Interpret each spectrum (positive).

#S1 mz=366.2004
84.046;272 <C4H6NO+>, 84.082;284 <C5H10N+>, 86.098;300 <C5H12N+>,
102.056;249 <C4H8NO2+>, 129.103;999, 132.102;207 <C6H14NO2+>,
222.123;122 <C11H16N3O2+>, 240.134;538 <C11H18N3O3+>, 321.193;156,
339.201;214
Likely formula C18H27N3O5 ([M+H]+, ion C18H28N3O5+). A better scan would help confirm this. Retention time: 152 s.

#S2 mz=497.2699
70.067;96 <C4H8N+>, 127.087;288 <C6H11N2O+>, 133.061;64 <C4H9N2O3+>,
155.082;508 <C7H11N2O2+>, 156.085;46, 213.087;127,
230.113;999 <C9H16N3O4+>, 231.116;122, 240.170;42,
250.155;33
Tentatively CCC(C)C(NC(=O)C1CCCN1C(=O)CN)C(=O)N1CCCC1C(=O)NC(CC(N)=O)C(=O)O or a related isomer (C22H36N6O7, [M+H]+). Class: Polypeptides. Retention time: 156 s.
Structure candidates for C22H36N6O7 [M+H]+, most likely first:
  30% CCC(C)C(NC(=O)C1CCCN1C(=O)CN)C(=O)N1CCCC1C(=O)NC(CC(N)=O)C(=O)O
  10% CC(C)CC(NC(=O)C1CCCN1C(=O)CN)C(=O)N1CCCC1C(=O)NC(CC(N)=O)C(=O)O (in silico)
  60% other

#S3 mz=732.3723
171.149;585 <C9H19N2O+>, 199.143;573, 201.122;407,
288.117;649, 369.174;669, 385.206;400,
387.185;536, 468.242;514, 486.252;653,
732.373;999 <precursor>
Likely formula C31H53N7O13 ([M+H]+, ion C31H54N7O13+). Retention time: 161 s.
Structure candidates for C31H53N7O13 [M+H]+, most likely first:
  17% CC(C)C(N)C(=O)NC(C(=O)NCC(=O)NC(CCC(=O)O)C(=O)NC(C(=O)NC(C(=O)NC(CCC(=O)O)C(=O)O)C(C)C)C(C)O)C(C)C (in silico)
  83% other

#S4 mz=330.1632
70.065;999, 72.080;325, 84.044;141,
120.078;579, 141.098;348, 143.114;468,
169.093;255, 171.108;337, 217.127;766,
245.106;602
Best ion formula, uncertain: C14H24N3O6+. Retention time: 193 s.

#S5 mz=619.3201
120.079;771, 217.129;314 <C8H17N4O3+>, 219.145;999 <C8H19N4O3+>,
220.147;155, 227.098;334 <C5H15N4O6+>, 245.123;198,
247.139;634 <C9H19N4O4+>, 326.164;297, 351.195;216,
460.738;159
Best ion formula, uncertain: C33H43N6O6+. Retention time: 243 s.

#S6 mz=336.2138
95.085;52 <C7H11+>, 119.048;162 <C8H7O+>, 120.055;45,
123.045;273 <C7H7O2+>, 136.076;999 <C8H10NO+ tyrosine immonium>, 137.079;96,
147.043;153, 165.053;462, 182.082;133 <C9H12NO3+ (*NC(Cc1ccc(O)cc1)C(=O)O)>
[M+H]+ of C19H29NO4, probably C10:0 N-Acyl Tyrosine, CCCCCCCCCC(=O)NC(Cc1ccc(O)cc1)C(=O)O. Class: Carboxylic acids and derivatives. Retention time: 340 s.
Structure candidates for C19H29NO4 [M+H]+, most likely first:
  75% C10:0 N-Acyl Tyrosine, CCCCCCCCCC(=O)NC(Cc1ccc(O)cc1)C(=O)O
  25% other

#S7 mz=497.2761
385.155;36 <C20H27NaO4P+>, 441.215;282 <C24H35NaO4P+ (C4H8 lost)>, 442.218;52,
497.275;999 <precursor>
Tentatively bis(2,4-ditert-butylphenyl) hydrogen phosphate, CC(C)(C)c1ccc(OP(=O)(O)Oc2ccc(C(C)(C)C)cc2C(C)(C)C)c(C(C)(C)C)c1 (C28H43O4P, [M+Na]+). Class: Organic phosphoric acids and derivatives. This ion alone may not settle the call. Retention time: 488 s.

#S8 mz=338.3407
83.087;999 <C6H11+>, 95.087;576 <C7H11+>, 97.102;797 <C7H13+>,
100.077;673 <C5H10NO+>, 107.086;453 <C8H11+>, 114.092;635 <C6H12NO+>,
121.101;659 <C9H13+>, 135.117;729 <C10H15+>, 149.133;622 <C11H17+>,
338.339;774 <precursor>
Likely formula C22H43NO ([M+H]+, ion C22H44NO+). Class: Fatty Acyls. A better scan would help confirm this. Retention time: 559 s.

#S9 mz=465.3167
99.082;57 <C6H11O+>, 127.112;225 <C8H15O+>, 271.192;69 <C15H27O4+>,
299.220;390, 300.222;118, 321.202;127 <C17H30NaO4+>,
327.252;359, 328.256;88, 349.235;161 <C19H34NaO4+>,
465.316;999 <precursor>
Best ion formula, uncertain: C25H46NaO6+. Retention time: 567 s.

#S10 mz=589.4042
271.188;194, 299.220;84, 319.222;242 <C18H32NaO3+>,
445.294;120 <C25H42NaO5+>, 451.333;119, 473.322;90 <C27H46NaO5+>,
475.333;85, 477.350;105, 501.357;107,
589.406;999 <precursor>
Best ion formula, uncertain: C33H58NaO7+. Retention time: 578 s.

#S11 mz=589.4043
135.004;87 <C5H4NaO3+>, 271.190;111, 299.220;125,
319.223;232 <C18H32NaO3+>, 451.344;89, 473.322;171 <C27H46NaO5+>,
477.354;83, 503.366;82, 587.547;99,
589.404;999 <precursor>
Best ion formula, uncertain: C33H58NaO7+. Retention time: 579 s.

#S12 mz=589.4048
127.112;46 <C8H15O+>, 271.190;154, 291.191;39 <C16H28NaO3+>,
319.223;226 <C18H32NaO3+>, 320.225;54, 445.291;105 <C25H42NaO5+>,
451.341;51, 501.352;152 <C29H50NaO5+ (C4H8O2 lost)>, 502.355;51,
589.406;999 <precursor>
Best ion formula, uncertain: C33H58NaO7+. Retention time: 580 s.

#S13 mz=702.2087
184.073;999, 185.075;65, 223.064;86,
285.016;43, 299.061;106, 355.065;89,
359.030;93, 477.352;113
Reads as siloxane background ion. Retention time: 581 s.

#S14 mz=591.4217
271.189;63, 293.208;160, 299.221;81,
321.238;102 <C18H34NaO3+>, 419.274;72 <C23H40NaO5+>, 475.339;67 <C27H48NaO5+>,
503.368;138 <C29H52NaO5+ (C4H8O2 lost)>, 504.373;48, 588.549;79,
591.420;999 <precursor>
Likely formula C33H60O7 ([M+Na]+, ion C33H60NaO7+). Retention time: 595 s.

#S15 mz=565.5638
281.295;147 <C18H37N2+>, 282.278;999 <C18H36NO+>, 283.280;167,
299.306;300 <C18H39N2O+>, 309.323;163, 310.310;864 <C20H40NO+>,
311.312;232, 327.336;225 <C20H43N2O+>, 328.342;141,
565.565;109 <precursor>
Likely N-[2-(hexadecanoylamino)ethyl]octadecanamide, CCCCCCCCCCCCCCCCCC(=O)NCCNC(=O)CCCCCCCCCCCCCCC or a close isomer (C36H72N2O2, [M+H]+). Retention time: 597 s.
Structure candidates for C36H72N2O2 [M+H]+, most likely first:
  72% N-[2-(hexadecanoylamino)ethyl]octadecanamide, CCCCCCCCCCCCCCCCCC(=O)NCCNC(=O)CCCCCCCCCCCCCCC
  28% other

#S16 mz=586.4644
127.112;351 <C8H15O+>, 155.143;192 <C10H19O+>, 271.188;453 <C15H27O4+>,
299.222;999 <C17H31O4+>, 300.227;190, 327.251;260 <C19H35O4+>,
355.278;201, 397.300;171 <C23H41O5+>, 453.358;155 <C27H49O5+>,
481.388;411 <C29H53O5+>
Best ion formula, uncertain: C33H64NO7+. This ion alone may not settle the call. Retention time: 599 s.

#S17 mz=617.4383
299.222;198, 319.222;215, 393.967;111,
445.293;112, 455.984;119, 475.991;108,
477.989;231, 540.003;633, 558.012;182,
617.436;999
Best ion formula, uncertain: C35H62NaO7+. Retention time: 602 s.

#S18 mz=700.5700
252.267;124 <C17H34N+>, 264.268;999 <C18H34N+>, 265.271;164,
282.280;122 <C18H36NO+>, 490.499;34, 502.498;61 <C34H64NO+>,
520.508;122 <C34H66NO2+>, 521.511;41, 682.561;80 <C40H76NO7+ (H2O lost)>,
683.565;31
A weak lead: HexCer 34:1;O2, C40H77NO8, [M+H]+. Retention time: 605 s.

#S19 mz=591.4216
155.144;48 <C10H19O+>, 209.114;37 <C10H18NaO3+>, 265.178;37,
293.209;242, 294.210;82, 299.221;102,
419.279;111 <C23H40NaO5+>, 503.369;169, 504.373;56,
591.423;999 <precursor>
Best ion formula, uncertain: C33H60NaO7+. A better scan would help confirm this. Retention time: 605 s.

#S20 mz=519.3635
71.051;48 <C4H7O+>, 215.127;259, 237.105;98,
381.326;61, 409.291;53 <C22H42NaO5+>, 409.333;320,
410.332;84, 431.306;121, 519.365;999 <precursor>
Best ion formula, uncertain: C29H52NaO6+. Retention time: 608 s.

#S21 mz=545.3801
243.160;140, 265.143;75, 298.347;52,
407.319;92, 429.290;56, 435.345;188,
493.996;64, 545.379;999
Best ion formula, uncertain: C31H54NaO6+. Retention time: 610 s.

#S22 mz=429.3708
137.094;109, 149.096;162 <C10H13O+>, 163.113;131 <C11H15O+>,
165.091;999 <C10H13O2+>, 166.094;147, 167.069;130,
177.091;213 <C11H13O2+>, 191.108;129 <C12H15O2+>, 205.122;260 <C13H17O2+>,
429.374;232 <precursor>
Best ion formula, uncertain: C29H49O2+. Retention time: 614 s.
Structure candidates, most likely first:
  30% Cc1c(C)c2c(c(C)c1O)C=CC(C)(CCCC(C)CCCC(C)CCCC(C)C)O2 as [M+H]+
  7% Tocopherylquinone, CC1=C(C)C(=O)C(CCC(C)(O)CCCC(C)CCCC(C)CCCC(C)C)=C(C)C1=O as [M+H-H2O]+
  63% other

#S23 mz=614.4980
155.143;161 <C10H19O+>, 299.221;999 <C17H31O4+>, 300.224;207,
321.240;237 <C20H33O3+>, 327.251;480 <C19H35O4+>, 409.333;180 <C25H45O4+>,
425.319;201, 453.354;166 <C27H49O5+>, 481.390;201 <C29H53O5+>,
509.420;324 <C31H57O5+>
Best ion formula, uncertain: C35H68NO7+. This ion alone may not settle the call. Retention time: 620 s.

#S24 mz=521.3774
127.111;136 <C8H15O+>, 155.143;89 <C10H19O+>, 327.252;283,
349.231;85, 355.282;340, 356.286;65,
377.264;66 <C21H38NaO4+>, 381.336;59, 383.320;77 <C23H43O4+>,
521.379;999 <precursor>
Best ion formula, uncertain: C29H54NaO6+. Retention time: 620 s.

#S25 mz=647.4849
155.144;43 <C10H19O+>, 293.207;40 <C16H30NaO3+>, 321.240;172 <C18H34NaO3+>,
327.249;68 <C17H36NaO4+>, 355.281;69 <C19H40NaO4+>, 475.337;100 <C27H48NaO5+>,
477.352;45 <C27H50NaO5+>, 531.399;92 <C31H56NaO5+>, 645.468;185,
647.483;999 <precursor>
Best ion formula, uncertain: C37H68NaO7+. A better scan would help confirm this. Retention time: 639 s.

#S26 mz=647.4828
155.143;50 <C10H19O+>, 263.162;62, 293.208;102 <C16H30NaO3+>,
321.239;172 <C18H34NaO3+>, 327.255;53, 355.281;66,
475.339;99 <C27H48NaO5+>, 531.400;96 <C31H56NaO5+>, 645.468;226,
647.482;999 <precursor>
Best ion formula, uncertain: C37H68NaO7+. A better scan would help confirm this. Retention time: 641 s.

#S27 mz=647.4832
293.208;29 <C16H30NaO3+>, 321.239;197 <C18H34NaO3+>, 322.245;31,
327.252;68, 475.337;55 <C27H48NaO5+>, 531.398;83 <C31H56NaO5+>,
532.405;35, 559.431;45, 645.466;44,
647.484;999 <precursor>
Best ion formula, uncertain: C37H68NaO7+. A better scan would help confirm this. Retention time: 644 s.

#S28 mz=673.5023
319.229;100, 321.240;53, 355.287;127,
381.297;67, 557.419;66 <C33H58NaO5+>, 585.437;66,
671.483;226, 673.500;999 <precursor>
Best ion formula, uncertain: C39H70NaO7+. A better scan would help confirm this. Retention time: 647 s.

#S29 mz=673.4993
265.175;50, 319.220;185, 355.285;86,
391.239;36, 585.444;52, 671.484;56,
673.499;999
Best ion formula, uncertain: C39H70NaO7+. Retention time: 651 s.

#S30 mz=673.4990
291.189;71, 293.222;64, 319.222;131 <C18H32NaO3+>,
445.290;60 <C25H42NaO5+>, 585.445;92 <C35H62NaO5+ (C4H8O2 lost)>, 673.498;999 <precursor>
Best ion formula, uncertain: C39H70NaO7+. Retention time: 657 s.

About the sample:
Source given for the study: food metagenome
Mass spectrometer: maXis
Preparation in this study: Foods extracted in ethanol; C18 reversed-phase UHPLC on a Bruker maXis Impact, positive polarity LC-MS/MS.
This injection: dose: 1x dilution; extract: ethanol; method: C18 RP-UHPLC, positive mode, maXis Impact; material: food
Project: FOOD Project - Plate 1
Repository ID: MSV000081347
